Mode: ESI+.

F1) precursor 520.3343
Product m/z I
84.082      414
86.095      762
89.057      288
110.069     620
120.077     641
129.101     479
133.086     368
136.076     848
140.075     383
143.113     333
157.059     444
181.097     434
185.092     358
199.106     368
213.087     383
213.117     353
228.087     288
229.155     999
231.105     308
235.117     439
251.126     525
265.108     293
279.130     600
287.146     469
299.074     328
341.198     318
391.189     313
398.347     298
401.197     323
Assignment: Ion formula probably C22H50NO12+. This ion alone may not settle the call. RT = 195 s

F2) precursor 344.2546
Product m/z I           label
72.080      320         C4H10N+
86.095      999         C5H12N+
87.099      50
136.075     76          C8H10NO+
138.093     48
148.073     51
149.069     150         C8H9N2O+
182.063     63
185.162     107         C10H21N2O+
198.058     343
Assignment: C17H34N3O4+; most likely C17H33N3O4 as [M+H]+. No structure assigned. RT = 195 s.
Structure candidates for C17H33N3O4 [M+H]+, most likely first: Leu-Val-Ile, CCC(C)C(NC(=O)C(NC(=O)C(N)CC(C)C)C(C)C)C(=O)O: 0.16; Val-Ile-Leu, CCC(C)C(NC(=O)C(N)C(C)C)C(=O)NC(CC(C)C)C(=O)O: 0.04; Ile-Ile-Val, CCC(C)C(N)C(=O)NC(C(=O)NC(C(=O)O)C(C)C)C(C)CC: 0.03; CCCC(NC(=O)C(N)CC(C)C)C(=O)NC(C(=O)O)C(C)CC (in silico): 0.03; not listed: 0.74

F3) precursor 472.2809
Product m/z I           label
70.067      94
72.079      207         C4H10N+
84.080      75          C5H10N+
86.095      228         C5H12N+
107.047     185         C7H7O+
112.109     89
128.044     73          C4H6N3O2+
129.101     99          C6H13N2O+
136.075     83          C8H10NO+
137.057     103
143.081     62          C6H11N2O2+
164.106     61          C10H14NO+
166.088     101
169.069     63
199.181     77
205.133     202         C12H17N2O+
206.116     999         C12H16NO2+
207.119     254
214.156     72          C15H20N+
215.138     90          C10H19N2O3+
218.140     76
223.143     91          C12H19N2O2+
228.133     69          C10H18N3O3+
235.146     121         C18H19+
236.127     897         C13H18NO3+
237.132     149
276.202     61
277.190     84          C16H25N2O2+
278.194     79          C13H28NO5+
278.212     86
294.213     87
307.202     164         C22H27O+
363.199     61
425.665     62
455.259     192
472.280     325         C26H38N3O5+ (precursor)
Assignment: C26H38N3O5+; most likely C26H37N3O5 as [M+H]+. No structure assigned. RT = 190 s.
Structure candidates for C26H37N3O5 [M+H]+, most likely first: COc1cc(CCC(=O)NCCCCNCCCNC(=O)CCc2ccc(O)cc2)ccc1O (in silico): 0.17; COc1cc(CCC(=O)NCCCCNCCCNC(=O)CCc2cccc(O)c2)ccc1O (in silico): 0.03; not listed: 0.80

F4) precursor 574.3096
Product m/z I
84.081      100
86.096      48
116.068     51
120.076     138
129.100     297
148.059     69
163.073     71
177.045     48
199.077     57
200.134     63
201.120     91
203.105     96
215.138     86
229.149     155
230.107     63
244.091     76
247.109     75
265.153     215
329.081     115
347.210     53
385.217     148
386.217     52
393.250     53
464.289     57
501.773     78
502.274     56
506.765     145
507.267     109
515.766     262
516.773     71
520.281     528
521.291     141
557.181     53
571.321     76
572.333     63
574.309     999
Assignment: Low-mass fragments fit 86.096 C5H12N+, 84.081 C5H10N+. RT = 186 s

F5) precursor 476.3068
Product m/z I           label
70.064      280
81.032      307         C5H5O+
83.061      230
84.080      319
86.095      668
89.058      420         C4H9O2+
95.088      233
110.068     999
113.104     239
116.070     531
120.080     772
130.097     197
133.085     576         C6H13O3+
136.073     367
137.061     212
159.090     304
188.073     197
189.125     230         C13H17O+
191.078     194
200.125     283         C10H18NO3+
210.086     212
215.139     406
217.134     250
218.137     230         C10H20NO4+
220.152     250         C10H22NO4+
221.128     221
225.120     197
229.157     230         C16H21O+
253.038     441
266.117     218
269.156     274         C11H25O7+
283.161     197
302.160     203
420.687     206
429.155     197
435.213     200
Assignment: Ion formula probably C20H46NO11+. This scan alone may not settle the call. RT = 188 s

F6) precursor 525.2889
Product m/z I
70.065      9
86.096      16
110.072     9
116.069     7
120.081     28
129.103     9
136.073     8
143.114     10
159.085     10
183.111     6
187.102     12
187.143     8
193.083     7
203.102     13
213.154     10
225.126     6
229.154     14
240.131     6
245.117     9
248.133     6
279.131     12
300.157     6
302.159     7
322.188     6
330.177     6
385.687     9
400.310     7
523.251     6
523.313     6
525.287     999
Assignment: Low-mass fragments fit 120.081 C8H10N+, 116.069 C5H10NO2+, 86.096 C5H12N+, 70.065 C4H8N+. RT = 195 s

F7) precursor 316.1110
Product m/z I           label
86.095      104         C5H12N+
91.053      85          C7H7+
93.068      134         C7H9+
103.053     46          C8H7+
118.063     53          C8H8N+
120.079     579         C8H10N+
121.085     70
123.042     67
132.079     61          C9H10N+
135.054     339         C7H7N2O+
136.074     260         C8H10NO+
144.080     41          C10H10N+
146.060     57          C9H8NO+
150.090     308         C9H12NO+
151.097     106
159.092     47          C10H11N2+
166.030     113         C8H8NOS+
168.100     40          C9H14NO2+
182.062     999         C9H12NOS+
183.065     77
188.070     50          C11H10NO2+
268.109     41
283.132     46
Assignment: Likely 5-O-Desmethyl Omeprazole Sulfide, COc1c(C)cnc(CSc2nc3ccc(O)cc3[nH]2)c1C (C16H17N3O2S, [M+H]+). RT = 187 s.
Structure candidates for C16H17N3O2S [M+H]+, most likely first: 5-O-Desmethyl Omeprazole Sulfide, COc1c(C)cnc(CSc2nc3ccc(O)cc3[nH]2)c1C: 0.74; not listed: 0.26

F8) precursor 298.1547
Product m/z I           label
84.958      51
91.053      64          C7H7+
136.073     181
147.052     139
150.089     114         C9H12NO+
151.096     51
210.117     51
212.120     54
213.103     47
239.109     75
240.112     421
241.121     55          C16H17O2+
254.132     54
266.128     66          C16H16N3O+
267.104     57
268.107     999         C15H14N3O2+
269.107     130
283.131     477
284.134     100
298.152     415         C17H20N3O2+ (precursor)
Assignment: Tentatively COc1ccc2nc(Cc3ncc(C)c(OC)c3C)[nH]c2c1 (C17H19N3O2, [M+H]+). RT = 202 s.
Structure candidates for C17H19N3O2 [M+H]+, most likely first: COc1ccc2nc(Cc3ncc(C)c(OC)c3C)[nH]c2c1: 0.50; C=C1C(C)=C(OC)C(C)=CN1c1nc2ccc(OC)cc2[nH]1: 0.16; COc1ccc2c(c1)=NC(C)(c1ncc(C)c(OC)c1C)N=2: 0.04; not listed: 0.30

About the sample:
Organism or sample type: Homo sapiens
MS platform: maXis
Study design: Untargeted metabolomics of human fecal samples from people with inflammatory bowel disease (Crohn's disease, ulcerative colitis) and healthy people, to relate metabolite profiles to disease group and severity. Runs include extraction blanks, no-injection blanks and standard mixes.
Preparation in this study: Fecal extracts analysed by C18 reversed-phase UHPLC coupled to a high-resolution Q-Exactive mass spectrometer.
Clinical group: Crohn's disease
Material: feces
Dataset: IBD Severity Part 2 Human Samples
